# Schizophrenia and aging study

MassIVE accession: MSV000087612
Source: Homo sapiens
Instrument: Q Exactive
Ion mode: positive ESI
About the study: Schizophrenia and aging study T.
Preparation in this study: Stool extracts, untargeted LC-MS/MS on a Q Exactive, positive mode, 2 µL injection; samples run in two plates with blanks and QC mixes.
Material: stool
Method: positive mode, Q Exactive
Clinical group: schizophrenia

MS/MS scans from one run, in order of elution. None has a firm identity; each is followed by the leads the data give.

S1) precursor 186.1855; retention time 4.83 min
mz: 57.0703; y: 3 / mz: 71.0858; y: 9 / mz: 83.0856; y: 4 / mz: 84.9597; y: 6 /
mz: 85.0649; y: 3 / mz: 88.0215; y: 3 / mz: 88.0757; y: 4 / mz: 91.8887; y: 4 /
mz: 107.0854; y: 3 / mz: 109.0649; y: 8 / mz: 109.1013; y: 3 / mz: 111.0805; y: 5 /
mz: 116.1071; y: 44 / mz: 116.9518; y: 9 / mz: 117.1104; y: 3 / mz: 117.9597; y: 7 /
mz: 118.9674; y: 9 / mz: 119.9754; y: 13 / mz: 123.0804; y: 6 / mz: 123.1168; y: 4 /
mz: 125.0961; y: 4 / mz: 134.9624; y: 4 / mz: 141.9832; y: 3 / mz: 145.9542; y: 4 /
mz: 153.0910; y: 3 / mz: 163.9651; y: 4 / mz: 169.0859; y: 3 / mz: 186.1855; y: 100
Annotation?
Likely formula C11H23NO ([M+H]+, ion C11H24NO+).

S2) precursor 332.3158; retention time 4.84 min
mz: 56.0500; y: 11; ann: C3H6N+ / mz: 57.0703; y: 16; ann: C4H9+ / mz: 58.0655; y: 12; ann: C3H8N+ / mz: 60.0447; y: 9; ann: C2H6NO+ /
mz: 67.0545; y: 10; ann: C5H7+ / mz: 69.0701; y: 7; ann: C5H9+ / mz: 71.0857; y: 12; ann: C5H11+ / mz: 74.0603; y: 16; ann: C3H8NO+ /
mz: 81.0699; y: 13; ann: C6H9+ / mz: 83.0855; y: 5; ann: C6H11+ / mz: 85.1011; y: 9; ann: C6H13+ / mz: 93.0698; y: 6; ann: C7H9+ /
mz: 95.0855; y: 19; ann: C7H11+ / mz: 97.0647; y: 6; ann: C6H9O+ / mz: 97.1013; y: 6; ann: C7H13+ / mz: 109.1012; y: 8; ann: C8H13+ /
mz: 118.0866; y: 5; ann: C5H12NO2+ / mz: 121.1012; y: 6; ann: C9H13+ / mz: 122.0813; y: 54; ann: C4H12NO3+ / mz: 123.1168; y: 5; ann: C9H15+ /
mz: 125.0962; y: 7; ann: C8H13O+ / mz: 128.9536; y: 8 / mz: 135.1170; y: 12; ann: C10H15+ loss of C9H27NO3 / mz: 242.2112; y: 9 /
mz: 279.2321; y: 31 / mz: 280.2352; y: 8 / mz: 284.2948; y: 5; ann: C18H38NO+ loss of CH4O2 / mz: 332.3158; y: 100; ann: precursor
What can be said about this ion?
Ion formula probably C19H42NO3+. A better scan would help confirm this. (p = 0.88).
Candidates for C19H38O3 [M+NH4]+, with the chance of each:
Methyl 12-hydroxyoctadecanoate, CCCCCCC(O)CCCCCCCCCCC(=O)OC, p=4%
methyl 10-hydroxyoctadecanoate, CCCCCCCCC(O)CCCCCCCCC(=O)OC, p=4%
methyl 13-hydroxyoctadecanoate, CCCCCC(O)CCCCCCCCCCCC(=O)OC, p=3%
not listed, p=89%

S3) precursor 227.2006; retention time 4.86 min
mz: 55.0547; y: 13; ann: C4H7+ loss of C10H20O2 / mz: 57.0703; y: 7; ann: C4H9+ loss of C10H18O2 / mz: 67.0546; y: 10; ann: C5H7+ loss of C9H20O2 / mz: 69.0702; y: 32; ann: C5H9+ loss of C9H18O2 /
mz: 81.0700; y: 25; ann: C6H9+ loss of C8H18O2 / mz: 83.0856; y: 30; ann: C6H11+ loss of C8H16O2 / mz: 85.0648; y: 10; ann: C5H9O+ loss of C9H18O / mz: 90.9766; y: 100 /
mz: 93.0699; y: 8; ann: C7H9+ loss of C7H18O2 / mz: 95.0855; y: 66; ann: C7H11+ loss of C7H16O2 / mz: 97.0648; y: 5; ann: C6H9O+ loss of C8H18O / mz: 97.1012; y: 15; ann: C7H13+ loss of C7H14O2 /
mz: 99.0804; y: 7; ann: C6H11O+ loss of C8H16O / mz: 107.0855; y: 14; ann: C8H11+ loss of C6H16O2 / mz: 109.1012; y: 58; ann: C8H13+ loss of C6H14O2 / mz: 119.0858; y: 7; ann: C9H11+ loss of C5H16O2 /
mz: 121.1013; y: 26; ann: C9H13+ loss of C5H14O2 / mz: 123.1170; y: 19; ann: C9H15+ loss of C5H12O2 / mz: 133.1013; y: 8 / mz: 135.1171; y: 22 /
mz: 149.1326; y: 23; ann: C11H17+ loss of C3H10O2 / mz: 151.1482; y: 32; ann: C11H19+ loss of C3H8O2 / mz: 158.9639; y: 9 / mz: 175.1483; y: 20; ann: C13H19+ loss of CH8O2 /
mz: 186.1853; y: 7 / mz: 191.1797; y: 23; ann: C14H23+ loss of 2 H2O / mz: 192.1827; y: 7 / mz: 193.1589; y: 7; ann: C13H21O+ loss of CH6O
Best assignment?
Likely formula C14H26O2 ([M+H]+, ion C14H27O2+). (p = 0.98)

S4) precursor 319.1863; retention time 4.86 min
mz: 55.0547; y: 30; ann: C4H7+ / mz: 56.0499; y: 46; ann: C3H6N+ / mz: 56.0625; y: 19 / mz: 69.0702; y: 6; ann: C5H9+ /
mz: 81.0700; y: 14; ann: C6H9+ / mz: 82.0779; y: 6 / mz: 83.0492; y: 41; ann: C5H7O+ / mz: 83.0856; y: 14; ann: C6H11+ /
mz: 84.0445; y: 90; ann: C4H6NO+ / mz: 85.0649; y: 9; ann: C5H9O+ / mz: 86.0601; y: 30; ann: C4H8NO+ / mz: 95.0856; y: 6; ann: C7H11+ /
mz: 97.0649; y: 4; ann: C6H9O+ / mz: 97.1012; y: 8; ann: C7H13+ / mz: 107.0856; y: 28; ann: C8H11+ / mz: 109.1013; y: 6; ann: C8H13+ /
mz: 112.0884; y: 8 / mz: 114.0551; y: 5; ann: C5H8NO2+ / mz: 115.0390; y: 14; ann: C5H7O3+ / mz: 122.1091; y: 40 /
mz: 123.1169; y: 100; ann: C9H15+ loss of C5H12N2O6 / mz: 124.0760; y: 5; ann: C7H10NO+ loss of C7H17NO5 / mz: 124.1203; y: 10 / mz: 125.0963; y: 58; ann: C8H13O+ loss of C6H14N2O5 /
mz: 126.0997; y: 6 / mz: 139.1121; y: 8; ann: C9H15O+ loss of C5H12N2O5 / mz: 140.1198; y: 13 / mz: 170.1176; y: 24; ann: C9H16NO2+ loss of C5H11NO4
Annotation?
Likely formula C14H23NO6 ([M+NH4]+, ion C14H27N2O6+). Class: Fatty Acyls. This ion alone may not settle the call. (p = 0.90)

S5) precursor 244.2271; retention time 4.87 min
mz: 55.0547; y: 10; ann: C4H7+ loss of C10H23NO2 / mz: 62.0604; y: 30 / mz: 69.0701; y: 18; ann: C5H9+ loss of C9H21NO2 / mz: 81.0700; y: 20; ann: C6H9+ loss of C8H21NO2 /
mz: 83.0856; y: 25; ann: C6H11+ loss of C8H19NO2 / mz: 85.0649; y: 8; ann: C5H9O+ loss of C9H21NO / mz: 93.0698; y: 7; ann: C7H9+ loss of C7H21NO2 / mz: 95.0855; y: 42; ann: C7H11+ loss of C7H19NO2 /
mz: 107.0855; y: 19; ann: C8H11+ loss of C6H19NO2 / mz: 109.0649; y: 12; ann: C7H9O+ loss of C7H21NO / mz: 109.1012; y: 22; ann: C8H13+ loss of C6H17NO2 / mz: 121.1013; y: 23; ann: C9H13+ loss of C5H17NO2 /
mz: 123.1168; y: 20; ann: C9H15+ loss of C5H15NO2 / mz: 127.1119; y: 7; ann: C8H15O+ loss of C6H15NO / mz: 135.1169; y: 18 / mz: 149.1327; y: 20; ann: C11H17+ loss of C3H13NO2 /
mz: 151.1482; y: 40; ann: C11H19+ loss of C3H11NO2 / mz: 163.1481; y: 16; ann: C12H19+ loss of C2H11NO2 / mz: 169.0859; y: 9 / mz: 180.1747; y: 26; ann: C12H22N+ loss of C2H8O2 /
mz: 181.1780; y: 8 / mz: 191.1797; y: 57; ann: C14H23+ loss of 2 H2O + NH3 / mz: 192.1829; y: 9 / mz: 208.1697; y: 10 /
mz: 226.1801; y: 100 / mz: 227.1835; y: 15 / mz: 227.2004; y: 45; ann: C14H27O2+ loss of NH3 / mz: 228.2039; y: 10
What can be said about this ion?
Composition C14H30NO2+; not identified further. (p = 0.97)

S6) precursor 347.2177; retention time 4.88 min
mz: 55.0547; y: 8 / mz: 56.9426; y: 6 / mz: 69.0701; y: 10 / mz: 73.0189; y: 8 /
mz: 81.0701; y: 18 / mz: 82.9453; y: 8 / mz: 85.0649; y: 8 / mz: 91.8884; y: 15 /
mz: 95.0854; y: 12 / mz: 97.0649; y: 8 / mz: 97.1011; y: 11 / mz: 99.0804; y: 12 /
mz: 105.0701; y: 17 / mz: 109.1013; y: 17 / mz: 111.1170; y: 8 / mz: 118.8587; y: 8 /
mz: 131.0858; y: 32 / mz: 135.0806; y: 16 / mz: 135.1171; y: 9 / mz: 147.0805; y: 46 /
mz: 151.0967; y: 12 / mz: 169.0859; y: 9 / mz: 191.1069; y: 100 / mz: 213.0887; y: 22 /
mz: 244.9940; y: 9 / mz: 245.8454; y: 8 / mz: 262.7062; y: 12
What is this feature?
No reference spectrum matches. Candidate ion formulas, none certain: C16H31N2O6+, score 0.10. Small ions: 169.0859 C9H13O3+, 151.0967 C6H15O4+, 135.1171 C10H15+, 135.0806 C9H11O+, 131.0858 C10H11+, 111.1170 C8H15+, 109.1013 C8H13+, 105.0701 C8H9+, 99.0804 C6H11O+, 97.1011 C7H13+, 97.0649 C6H9O+, 95.0854 C7H11+, 85.0649 C5H9O+, 81.0701 C6H9+, 69.0701 C5H9+, 55.0547 C4H7+.

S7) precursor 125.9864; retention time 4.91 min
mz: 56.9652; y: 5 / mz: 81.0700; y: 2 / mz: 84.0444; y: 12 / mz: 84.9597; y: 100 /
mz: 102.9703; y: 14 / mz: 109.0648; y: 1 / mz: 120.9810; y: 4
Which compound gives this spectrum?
Likely calcium adduct ion: CaC3H4NO2+. (p = 0.65)

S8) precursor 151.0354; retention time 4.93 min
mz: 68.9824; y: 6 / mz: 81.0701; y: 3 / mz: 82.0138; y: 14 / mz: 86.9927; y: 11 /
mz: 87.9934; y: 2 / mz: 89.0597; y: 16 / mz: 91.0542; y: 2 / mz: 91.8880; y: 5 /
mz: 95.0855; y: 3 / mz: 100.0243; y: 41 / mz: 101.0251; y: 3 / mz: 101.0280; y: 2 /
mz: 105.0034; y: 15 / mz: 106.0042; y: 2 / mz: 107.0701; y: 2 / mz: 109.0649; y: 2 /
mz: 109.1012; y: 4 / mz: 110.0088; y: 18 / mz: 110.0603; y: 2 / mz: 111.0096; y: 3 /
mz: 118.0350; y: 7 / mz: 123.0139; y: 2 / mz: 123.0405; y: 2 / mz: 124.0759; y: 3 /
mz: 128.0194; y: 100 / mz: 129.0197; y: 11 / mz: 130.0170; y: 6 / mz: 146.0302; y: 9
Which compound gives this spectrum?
Likely magnesium adduct ion: MgC5H7N2O2+. (p = 0.79)

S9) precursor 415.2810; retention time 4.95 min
mz: 71.0859; y: 2; ann: C5H11+ / mz: 81.0701; y: 3; ann: C6H9+ / mz: 91.8885; y: 2 / mz: 93.0699; y: 2; ann: C7H9+ /
mz: 95.0856; y: 3; ann: C7H11+ / mz: 101.0597; y: 2; ann: C5H9O2+ / mz: 105.0699; y: 3; ann: C8H9+ / mz: 107.0856; y: 2; ann: C8H11+ /
mz: 109.1013; y: 2; ann: C8H13+ / mz: 113.0596; y: 1 / mz: 119.0492; y: 1 / mz: 119.0857; y: 36; ann: C9H11+ /
mz: 120.0889; y: 5 / mz: 121.1013; y: 2; ann: C9H13+ / mz: 123.1170; y: 2; ann: C9H15+ / mz: 125.0962; y: 3; ann: C8H13O+ /
mz: 133.0652; y: 2; ann: C9H9O+ / mz: 133.1014; y: 3; ann: C10H13+ / mz: 135.0805; y: 2; ann: C9H11O+ / mz: 147.1171; y: 2; ann: C11H15+ /
mz: 161.1326; y: 2; ann: C12H17+ / mz: 187.1484; y: 2; ann: C14H19+ / mz: 215.1795; y: 8; ann: C16H23+ / mz: 255.2107; y: 2; ann: C19H27+ loss of C5H13NaO4 /
mz: 273.2216; y: 2; ann: C19H29O+ loss of C5H11NaO3 / mz: 357.2779; y: 3 / mz: 397.3100; y: 2 / mz: 415.2818; y: 100; ann: precursor
What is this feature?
Composition C24H40NaO4+; not identified further. A better scan would help confirm this. (p = 0.94).
Candidates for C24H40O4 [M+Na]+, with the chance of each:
Deoxycholic acid, CC(CCC(=O)O)C1CCC2C3CCC4CC(O)CCC4(C)C3CC(O)C12C, p=15%
ChenoDeoxyCholic acid, CC(CCC(=O)O)C1CCC2C3C(O)CC4CC(O)CCC4(C)C3CCC12C, p=9%
not listed, p=76%

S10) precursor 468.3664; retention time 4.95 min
mz: 81.0700; y: 4; ann: C6H9+ / mz: 89.0597; y: 7 / mz: 95.0854; y: 4 / mz: 97.1011; y: 5; ann: C7H13+ /
mz: 107.0855; y: 4; ann: C8H11+ / mz: 109.1012; y: 4; ann: C8H13+ / mz: 119.0856; y: 4 / mz: 133.1013; y: 4 /
mz: 145.1012; y: 11; ann: C11H13+ / mz: 147.1168; y: 4; ann: C11H15+ / mz: 159.1170; y: 7; ann: C12H15+ / mz: 161.1324; y: 5; ann: C12H17+ /
mz: 199.1485; y: 6; ann: C15H19+ / mz: 201.1640; y: 4 / mz: 213.1638; y: 7; ann: C16H21+ / mz: 215.1796; y: 3 /
mz: 227.1796; y: 4; ann: C17H23+ / mz: 239.1487; y: 4 / mz: 241.1947; y: 7; ann: C18H25+ / mz: 255.2106; y: 6; ann: C19H27+ /
mz: 287.2010; y: 4 / mz: 289.2159; y: 3 / mz: 379.2992; y: 5; ann: C27H39O+ loss of H11NO4 / mz: 397.3100; y: 100; ann: C27H41O2+ loss of H9NO3 /
mz: 398.3134; y: 38 / mz: 399.3163; y: 6 / mz: 415.3202; y: 35; ann: C27H43O3+ loss of 2 H2O + NH3 / mz: 416.3235; y: 17
Best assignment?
[M+NH4]+ of C27H46O5, probably trihydroxycholestanoic acid, CC(CCCC(C)C1CCC2C3C(O)CC4CC(O)CCC4(C)C3CC(O)C12C)C(=O)O. (p = 0.77).
Candidates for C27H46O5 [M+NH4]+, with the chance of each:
trihydroxycholestanoic acid, CC(CCCC(C)C1CCC2C3C(O)CC4CC(O)CCC4(C)C3CC(O)C12C)C(=O)O, p=77%
CC(CCCC(C)C1CC(O)C2C3C(O)CC4CC(O)CCC4(C)C3CCC12C)C(=O)O, p=3%
not listed, p=20%

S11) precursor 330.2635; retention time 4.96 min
mz: 67.0546; y: 30; ann: C5H7+ / mz: 69.0702; y: 51; ann: C5H9+ / mz: 74.0604; y: 35 / mz: 81.0701; y: 64; ann: C6H9+ /
mz: 83.0857; y: 47; ann: C6H11+ / mz: 93.0699; y: 41; ann: C7H9+ / mz: 95.0855; y: 45; ann: C7H11+ / mz: 97.0649; y: 29; ann: C6H9O+ /
mz: 97.1012; y: 35; ann: C7H13+ / mz: 98.9842; y: 38 / mz: 107.0857; y: 38; ann: C8H11+ / mz: 109.1014; y: 67; ann: C8H13+ /
mz: 111.0806; y: 29; ann: C7H11O+ / mz: 121.1015; y: 63; ann: C9H13+ / mz: 123.0805; y: 27; ann: C8H11O+ / mz: 123.1170; y: 45; ann: C9H15+ /
mz: 133.1014; y: 36; ann: C10H13+ loss of C8H23NO4 / mz: 135.1171; y: 33; ann: C10H15+ loss of C8H21NO4 / mz: 139.1120; y: 33; ann: C9H15O+ loss of C9H21NO3 / mz: 149.0601; y: 34; ann: C9H9O2+ loss of C9H27NO2 /
mz: 149.1326; y: 26; ann: C11H17+ loss of C7H19NO4 / mz: 155.1069; y: 55; ann: C9H15O2+ loss of C9H21NO2 / mz: 169.0860; y: 26; ann: C9H13O3+ loss of C9H23NO / mz: 173.1174; y: 62; ann: C9H17O3+ loss of C9H19NO /
mz: 195.1386; y: 27 / mz: 277.2168; y: 60; ann: C18H29O2+ loss of 2 H2O + NH3 / mz: 284.2949; y: 38 / mz: 295.2263; y: 100; ann: C18H31O3+ loss of H2O + NH3
What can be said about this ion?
Composition C18H36NO4+; not identified further. A better scan would help confirm this. (p = 0.96)

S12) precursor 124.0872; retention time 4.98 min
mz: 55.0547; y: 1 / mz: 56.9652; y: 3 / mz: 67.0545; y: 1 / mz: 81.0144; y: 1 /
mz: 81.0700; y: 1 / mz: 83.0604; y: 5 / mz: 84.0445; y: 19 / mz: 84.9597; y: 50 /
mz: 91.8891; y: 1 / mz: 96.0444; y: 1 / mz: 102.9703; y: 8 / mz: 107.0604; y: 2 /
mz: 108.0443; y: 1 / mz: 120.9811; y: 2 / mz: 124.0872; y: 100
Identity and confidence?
Ion formula probably C6H10N3+. The call may need more than this one scan.

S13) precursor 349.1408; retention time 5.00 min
mz: 53.0804; y: 4 / mz: 55.0547; y: 5; ann: C4H7+ / mz: 57.0703; y: 6; ann: C4H9+ / mz: 60.9536; y: 4 /
mz: 69.0701; y: 10; ann: C5H9+ / mz: 81.0700; y: 8; ann: C6H9+ / mz: 85.0647; y: 5; ann: C5H9O+ / mz: 89.0597; y: 10 /
mz: 90.9766; y: 6 / mz: 91.8885; y: 5 / mz: 93.0699; y: 8; ann: C7H9+ / mz: 95.0603; y: 6 /
mz: 95.0855; y: 12; ann: C7H11+ / mz: 98.9464; y: 5 / mz: 100.9949; y: 5 / mz: 109.1015; y: 7; ann: C8H13+ /
mz: 135.0804; y: 5; ann: C9H11O+ / mz: 151.0966; y: 6; ann: C6H15O4+ loss of C14H7Na / mz: 200.2407; y: 6 / mz: 320.2545; y: 6 /
mz: 349.1405; y: 100; ann: precursor
What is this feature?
Ion formula probably C20H22NaO4+. (p = 0.55)

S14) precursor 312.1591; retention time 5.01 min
mz: 69.0701; y: 15; ann: C5H9+ / mz: 71.0857; y: 3 / mz: 81.0700; y: 4 / mz: 84.0808; y: 7; ann: C5H10N+ tetrahydropyridinium (piperidine type) /
mz: 86.0965; y: 11; ann: C5H12N+ / mz: 95.0856; y: 4 / mz: 99.0804; y: 2 / mz: 109.1012; y: 3 /
mz: 112.0757; y: 57; ann: C6H10NO+ / mz: 113.0791; y: 4 / mz: 121.1013; y: 2 / mz: 131.0493; y: 14; ann: C9H7O+ loss of C10H15NO2 /
mz: 141.0701; y: 16; ann: C11H9+ loss of C8H13NO3 / mz: 149.1324; y: 2 / mz: 161.0598; y: 10; ann: C10H9O2+ loss of C9H13NO / mz: 164.1072; y: 6; ann: C10H14NO+ loss of C9H8O2 /
mz: 169.0648; y: 41; ann: C12H9O+ loss of C7H13NO2 / mz: 170.0681; y: 6 / mz: 187.0758; y: 4; ann: C12H11O2+ loss of C7H11NO / mz: 197.0600; y: 16; ann: C13H9O2+ loss of C6H13NO /
mz: 198.0634; y: 3 / mz: 199.0756; y: 22; ann: C13H11O2+ loss of C6H11NO / mz: 200.0791; y: 3 / mz: 227.0701; y: 100; ann: C14H11O3+ loss of C5H11N /
mz: 228.0735; y: 18 / mz: 277.2162; y: 6 / mz: 296.2939; y: 3 / mz: 312.1592; y: 26; ann: precursor
What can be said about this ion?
[M+H]+ of C19H21NO3, probably Piperettine, O=C(C=CC=CC=Cc1ccc2c(c1)OCO2)N1CCCCC1. Class: Benzodioxoles. (p = 0.72).
Candidates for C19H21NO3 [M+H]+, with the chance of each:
Piperettine, O=C(C=CC=CC=Cc1ccc2c(c1)OCO2)N1CCCCC1, p=72%
not listed, p=28%

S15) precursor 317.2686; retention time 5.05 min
mz: 55.0547; y: 31; ann: C4H7+ / mz: 57.0703; y: 35; ann: C4H9+ / mz: 60.0448; y: 73 / mz: 67.0545; y: 33; ann: C5H7+ /
mz: 69.0701; y: 77; ann: C5H9+ / mz: 71.0857; y: 19; ann: C5H11+ / mz: 81.0700; y: 67; ann: C6H9+ / mz: 83.0856; y: 96; ann: C6H11+ /
mz: 93.0699; y: 20; ann: C7H9+ / mz: 95.0855; y: 78; ann: C7H11+ / mz: 97.0648; y: 24; ann: C6H9O+ / mz: 97.1012; y: 100; ann: C7H13+ /
mz: 99.0440; y: 18; ann: C5H7O2+ / mz: 107.0856; y: 23; ann: C8H11+ / mz: 109.1013; y: 54; ann: C8H13+ / mz: 111.1170; y: 47; ann: C8H15+ /
mz: 119.0857; y: 19; ann: C9H11+ loss of C9H26O4 / mz: 121.1013; y: 28; ann: C9H13+ loss of C9H24O4 / mz: 123.1170; y: 27; ann: C9H15+ loss of C9H22O4 / mz: 135.1170; y: 18; ann: C10H15+ loss of C8H22O4 /
mz: 147.1169; y: 23; ann: C11H15+ loss of C7H22O4 / mz: 149.1326; y: 20; ann: C11H17+ loss of C7H20O4 / mz: 161.1321; y: 19; ann: C12H17+ loss of C6H20O4 / mz: 169.1586; y: 35; ann: C11H21O+ loss of C7H16O3 /
mz: 245.2269; y: 39; ann: C18H29+ loss of H8O4 / mz: 263.2368; y: 31; ann: C18H31O+ loss of 3 H2O / mz: 298.3106; y: 79 / mz: 299.3137; y: 20
Best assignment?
Likely 9,10-Dihydroxystearic acid, CCCCCCCCC(O)C(O)CCCCCCCC(=O)O or a close isomer (C18H36O4, [M+H]+). Class: Fatty Acyls. (p = 0.81)

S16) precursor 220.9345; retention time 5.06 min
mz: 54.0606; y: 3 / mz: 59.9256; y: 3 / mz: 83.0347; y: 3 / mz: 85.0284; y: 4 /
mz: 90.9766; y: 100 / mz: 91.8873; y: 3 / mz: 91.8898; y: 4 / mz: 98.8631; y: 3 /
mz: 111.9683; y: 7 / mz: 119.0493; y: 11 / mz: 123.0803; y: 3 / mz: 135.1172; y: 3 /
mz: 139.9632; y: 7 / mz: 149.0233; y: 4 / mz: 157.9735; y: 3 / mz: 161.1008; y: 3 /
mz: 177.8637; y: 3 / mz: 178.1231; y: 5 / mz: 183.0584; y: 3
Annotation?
Likely inorganic or metal-containing ion. (p = 0.80)

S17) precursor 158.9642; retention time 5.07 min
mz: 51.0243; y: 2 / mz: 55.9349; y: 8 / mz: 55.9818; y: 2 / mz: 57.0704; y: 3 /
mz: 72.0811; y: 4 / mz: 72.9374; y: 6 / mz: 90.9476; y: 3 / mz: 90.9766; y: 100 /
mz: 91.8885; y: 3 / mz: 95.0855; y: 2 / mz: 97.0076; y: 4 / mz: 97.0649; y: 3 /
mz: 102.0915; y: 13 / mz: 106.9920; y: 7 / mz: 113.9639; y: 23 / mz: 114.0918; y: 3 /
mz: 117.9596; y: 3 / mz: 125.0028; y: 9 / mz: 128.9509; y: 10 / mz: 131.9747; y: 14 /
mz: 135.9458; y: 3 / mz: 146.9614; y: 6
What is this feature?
Likely inorganic or metal-containing ion. A better scan would help confirm this. (p = 0.78)

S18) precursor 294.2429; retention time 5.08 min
mz: 57.0703; y: 11; ann: C4H9+ / mz: 67.0546; y: 13; ann: C5H7+ / mz: 69.0702; y: 9; ann: C5H9+ / mz: 71.0858; y: 17; ann: C5H11+ /
mz: 81.0700; y: 17; ann: C6H9+ / mz: 89.0597; y: 26 / mz: 90.9766; y: 100 / mz: 93.0699; y: 12; ann: C7H9+ /
mz: 95.0856; y: 16; ann: C7H11+ loss of C11H21NO2 / mz: 99.0804; y: 9; ann: C6H11O+ loss of C12H21NO / mz: 107.0856; y: 14; ann: C8H11+ loss of C10H21NO2 / mz: 109.1013; y: 13; ann: C8H13+ loss of C10H19NO2 /
mz: 119.0857; y: 8; ann: C9H11+ loss of C9H21NO2 / mz: 121.1012; y: 14; ann: C9H13+ loss of C9H19NO2 / mz: 123.1169; y: 7; ann: C9H15+ loss of C9H17NO2 / mz: 133.0861; y: 11 /
mz: 135.1169; y: 13; ann: C10H15+ loss of C8H17NO2 / mz: 139.1121; y: 7; ann: C9H15O+ loss of C9H17NO / mz: 149.1325; y: 8; ann: C11H17+ loss of C7H15NO2 / mz: 151.0967; y: 14 /
mz: 151.1119; y: 8; ann: C10H15O+ loss of C8H17NO / mz: 158.9641; y: 48 / mz: 161.1324; y: 10; ann: C12H17+ loss of C6H15NO2 / mz: 226.9514; y: 9 /
mz: 259.2055; y: 7; ann: C18H27O+ loss of H2O + NH3 / mz: 277.2163; y: 23; ann: C18H29O2+ loss of NH3 / mz: 277.2373; y: 7 / mz: 294.2423; y: 7; ann: precursor
Which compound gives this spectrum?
Ion formula probably C18H32NO2+. (p = 0.59)

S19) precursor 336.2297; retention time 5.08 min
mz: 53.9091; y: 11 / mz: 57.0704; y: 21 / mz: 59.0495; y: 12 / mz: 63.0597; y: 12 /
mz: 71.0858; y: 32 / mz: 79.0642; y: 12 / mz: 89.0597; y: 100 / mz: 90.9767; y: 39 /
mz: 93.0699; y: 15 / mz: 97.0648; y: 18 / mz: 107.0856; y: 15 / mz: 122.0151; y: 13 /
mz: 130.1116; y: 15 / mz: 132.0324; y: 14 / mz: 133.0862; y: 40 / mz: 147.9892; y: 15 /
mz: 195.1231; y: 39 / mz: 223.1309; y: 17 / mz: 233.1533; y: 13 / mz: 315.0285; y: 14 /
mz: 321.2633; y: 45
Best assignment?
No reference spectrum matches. No formula scored well. Small ions: 133.0862 C6H13O3+, 107.0856 C8H11+, 97.0648 C6H9O+, 93.0699 C7H9+, 89.0597 C4H9O2+, 71.0858 C5H11+, 59.0495 C3H7O+, 57.0704 C4H9+. Commonly read as 133.0862 (polyethylene glycol unit), 89.0597 (polyethylene glycol unit), though other structures fit.
